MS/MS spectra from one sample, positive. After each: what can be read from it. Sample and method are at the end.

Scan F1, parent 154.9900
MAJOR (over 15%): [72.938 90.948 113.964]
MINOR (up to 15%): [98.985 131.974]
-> Reads as inorganic or metal-containing ion. Retention 17.3 min.

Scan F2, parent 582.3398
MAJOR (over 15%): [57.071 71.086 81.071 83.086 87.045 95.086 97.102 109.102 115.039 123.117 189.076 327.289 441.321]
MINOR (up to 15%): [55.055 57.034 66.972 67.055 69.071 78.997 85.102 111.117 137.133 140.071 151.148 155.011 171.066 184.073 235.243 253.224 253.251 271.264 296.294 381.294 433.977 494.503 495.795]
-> Best ion formula, uncertain: C27H53NO10P+. Class: Glycerophospholipids. Retention 17.4 min.
Assigned peaks: m/z 441.321 C25H45O6+ (C2H8NO4P lost); m/z 235.243 C17H31+; m/z 189.076 C8H13O5+; m/z 184.073 C9H12O4+•; m/z 171.066 C8H11O4+; m/z 155.011 C3H8O5P+; m/z 151.148 C11H19+; m/z 140.071 C7H10NO2+; m/z 137.133 C10H17+; m/z 123.117 C9H15+; m/z 115.039 C5H7O3+; m/z 111.117 C8H15+; m/z 109.102 C8H13+; m/z 97.102 C7H13+; m/z 95.086 C7H11+; m/z 87.045 C4H7O2+; m/z 85.102 C6H13+; m/z 83.086 C6H11+; m/z 81.071 C6H9+; m/z 71.086 C5H11+; m/z 69.071 C5H9+; m/z 67.055 C5H7+; m/z 57.071 C4H9+

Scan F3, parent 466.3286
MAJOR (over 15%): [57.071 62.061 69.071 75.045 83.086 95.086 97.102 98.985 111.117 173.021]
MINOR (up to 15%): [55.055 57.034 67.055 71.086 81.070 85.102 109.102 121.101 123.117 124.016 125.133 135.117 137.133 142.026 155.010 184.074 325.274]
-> C23H49NO6P+; most likely C23H48NO6P as [M+H]+. No structure assigned. Class: Glycerophospholipids. Retention 17.1 min.
Assigned peaks: m/z 184.074 C5H15NO4P+; m/z 173.021 C3H10O6P+; m/z 155.010 C3H8O5P+; m/z 142.026 C2H9NO4P+; m/z 125.133 C9H17+; m/z 124.016 C2H7NO3P+; m/z 123.117 C9H15+; m/z 121.101 C9H13+; m/z 111.117 C8H15+; m/z 109.102 C8H13+; m/z 98.985 H4O4P+; m/z 97.102 C7H13+; m/z 95.086 C7H11+; m/z 85.102 C6H13+; m/z 83.086 C6H11+; m/z 81.070 C6H9+; m/z 75.045 C3H7O2+; m/z 71.086 C5H11+; m/z 69.071 C5H9+; m/z 67.055 C5H7+; m/z 62.061 C2H8NO+; m/z 57.071 C4H9+; m/z 57.034 C3H5O+; m/z 55.055 C4H7+

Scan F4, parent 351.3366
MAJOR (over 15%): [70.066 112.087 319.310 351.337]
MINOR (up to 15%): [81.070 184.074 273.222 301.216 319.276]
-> C22H43N2O+; most likely C22H42N2O as [M+H]+. No structure assigned. Retention 17.4 min.
Assigned peaks: m/z 351.337 C22H43N2O+ precursor; m/z 70.066 C4H8N+

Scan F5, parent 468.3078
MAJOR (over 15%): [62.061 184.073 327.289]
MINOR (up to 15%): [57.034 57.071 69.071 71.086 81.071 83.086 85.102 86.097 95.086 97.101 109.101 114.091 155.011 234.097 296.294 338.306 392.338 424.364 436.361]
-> The ion is C22H47NO7P+. Retention 17.3 min.

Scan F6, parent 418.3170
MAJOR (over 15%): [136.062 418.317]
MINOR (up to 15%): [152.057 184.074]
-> Formula candidates: C23H40N5O2+ (score 0.12, explains 83%). Low-mass fragments fit 136.062 C5H6N5+. Commonly read as 136.062 (protonated adenine), though other structures fit. Retention 17.4 min.

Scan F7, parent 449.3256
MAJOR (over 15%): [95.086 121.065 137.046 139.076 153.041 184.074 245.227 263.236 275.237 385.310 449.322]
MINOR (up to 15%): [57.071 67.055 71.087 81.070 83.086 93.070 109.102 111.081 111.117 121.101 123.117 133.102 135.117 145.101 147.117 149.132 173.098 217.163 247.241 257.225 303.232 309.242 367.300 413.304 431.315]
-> Mass differences fit CH2O2 + H2O to 385.310. Low-mass fragments fit 147.117 C11H15+, 145.101 C11H13+, 137.046 C5H5N4O+, 135.117 C10H15+, 133.102 C10H13+, 121.065 C8H9O+, 111.117 C8H15+, 111.081 C7H11O+, 109.102 C8H13+, 95.086 C7H11+, 93.070 C7H9+, 83.086 C6H11+, 81.070 C6H9+, 67.055 C5H7+. Retention 17.4 min.

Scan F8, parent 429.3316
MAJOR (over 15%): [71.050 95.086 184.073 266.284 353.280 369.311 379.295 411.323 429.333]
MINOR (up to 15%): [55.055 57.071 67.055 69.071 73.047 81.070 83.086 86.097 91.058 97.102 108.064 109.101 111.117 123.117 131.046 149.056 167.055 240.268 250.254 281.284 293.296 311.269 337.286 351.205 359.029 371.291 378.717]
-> Mass differences fit H2O to 411.323, C2H4O2 to 369.311. Low-mass fragments fit 123.117 C9H15+, 111.117 C8H15+, 109.101 C8H13+, 97.102 C7H13+, 95.086 C7H11+, 86.097 C5H12N+, 83.086 C6H11+, 81.070 C6H9+, 71.050 C4H7O+, 69.071 C5H9+, 67.055 C5H7+. Retention 17.2 min.

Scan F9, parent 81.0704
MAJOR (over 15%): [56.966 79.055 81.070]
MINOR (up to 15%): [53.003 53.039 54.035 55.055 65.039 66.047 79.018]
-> Mass differences fit C2H4 to 53.039. Low-mass fragments fit 79.055 C6H7+. Retention 17.1 min.

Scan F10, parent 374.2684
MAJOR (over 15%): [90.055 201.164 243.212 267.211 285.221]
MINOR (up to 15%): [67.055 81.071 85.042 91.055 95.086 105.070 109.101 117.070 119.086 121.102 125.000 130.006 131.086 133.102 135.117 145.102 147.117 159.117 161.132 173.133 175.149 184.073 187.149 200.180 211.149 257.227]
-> A weak lead: FA 20:5 amide of alanine, C23H35NO3, [M+H]+. Retention 17.3 min.
Assigned peaks: m/z 285.221 C20H29O+ (C3H7NO2 lost); m/z 267.211 C20H27+ (C3H9NO3 lost); m/z 257.227 C19H29+ (C4H7NO3 lost); m/z 243.212 C18H27+ (C5H9NO3 lost); m/z 211.149 C16H19+ (C7H17NO3 lost); m/z 201.164 C15H21+ (C8H15NO3 lost); m/z 187.149 C14H19+ (C9H17NO3 lost); m/z 175.149 C13H19+ (C10H17NO3 lost); m/z 173.133 C13H17+; m/z 161.132 C12H17+; m/z 159.117 C12H15+; m/z 147.117 C11H15+; m/z 145.102 C11H13+; m/z 135.117 C10H15+; m/z 133.102 C10H13+; m/z 131.086 C10H11+; m/z 121.102 C9H13+; m/z 119.086 C9H11+; m/z 117.070 C9H9+; m/z 109.101 C8H13+; m/z 105.070 C8H9+; m/z 95.086 C7H11+; m/z 91.055 C7H7+; m/z 90.055 C3H8NO2+; m/z 81.071 C6H9+; m/z 67.055 C5H7+

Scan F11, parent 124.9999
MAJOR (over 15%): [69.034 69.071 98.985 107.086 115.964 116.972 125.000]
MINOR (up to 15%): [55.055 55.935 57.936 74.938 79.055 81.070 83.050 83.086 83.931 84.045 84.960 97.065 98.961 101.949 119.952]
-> Unassigned. Retention 17.1 min.

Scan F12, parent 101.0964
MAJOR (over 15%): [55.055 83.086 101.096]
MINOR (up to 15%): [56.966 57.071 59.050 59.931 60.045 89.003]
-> C6H13O+; most likely C6H12O as [M+H]+. No structure assigned. Retention 17.4 min.
Assigned peaks: m/z 101.096 C6H13O+ precursor; m/z 83.086 C6H11+ (H2O lost); m/z 59.050 C3H7O+ (C3H6 lost); m/z 55.055 C4H7+ (C2H6O lost)
Possible structures for C6H12O [M+H]+ (probability): Ethyl isopropyl ketone, CCC(=O)C(C)C: 12%; Methyl isobutyl ketone, CC(=O)CC(C)C: 3%; other: 85%

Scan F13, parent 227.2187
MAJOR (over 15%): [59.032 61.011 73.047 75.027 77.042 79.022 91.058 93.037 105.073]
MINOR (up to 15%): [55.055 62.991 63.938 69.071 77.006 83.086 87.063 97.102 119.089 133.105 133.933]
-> Unassigned. Retention 17.3 min.

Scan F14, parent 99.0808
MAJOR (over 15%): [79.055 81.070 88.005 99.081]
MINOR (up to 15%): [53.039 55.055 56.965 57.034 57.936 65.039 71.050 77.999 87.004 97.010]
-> C6H11O+; most likely C6H10O as [M+H]+. No structure assigned. Retention 17.1 min.
Assigned peaks: m/z 99.081 C6H11O+ precursor; m/z 81.070 C6H9+ (H2O lost); m/z 55.055 C4H7+ (C2H4O lost); m/z 53.039 C4H5+ (C2H6O lost)
Possible structures for C6H10O [M+H]+ (probability): Cyclohexanone, O=C1CCCCC1: 10%; other: 90%

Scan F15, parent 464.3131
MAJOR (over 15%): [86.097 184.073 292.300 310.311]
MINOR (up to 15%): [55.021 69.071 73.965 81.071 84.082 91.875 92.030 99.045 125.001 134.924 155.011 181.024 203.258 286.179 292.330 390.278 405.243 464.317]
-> The ion is C23H47NO6P+. Retention 17.4 min.

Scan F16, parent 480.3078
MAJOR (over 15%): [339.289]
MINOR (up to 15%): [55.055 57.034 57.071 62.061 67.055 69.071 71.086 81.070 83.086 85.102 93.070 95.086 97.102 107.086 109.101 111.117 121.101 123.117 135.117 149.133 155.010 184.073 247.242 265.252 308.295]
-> The ion is C23H47NO7P+. Retention 17.0 min.

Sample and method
Sample origin: Caenorhabditis elegans
MS platform: Q Exactive HF
Method: MS2 acquisition: top5
Material: worm body (endo-metabolome)
Genotype: wild type (N2)
Project: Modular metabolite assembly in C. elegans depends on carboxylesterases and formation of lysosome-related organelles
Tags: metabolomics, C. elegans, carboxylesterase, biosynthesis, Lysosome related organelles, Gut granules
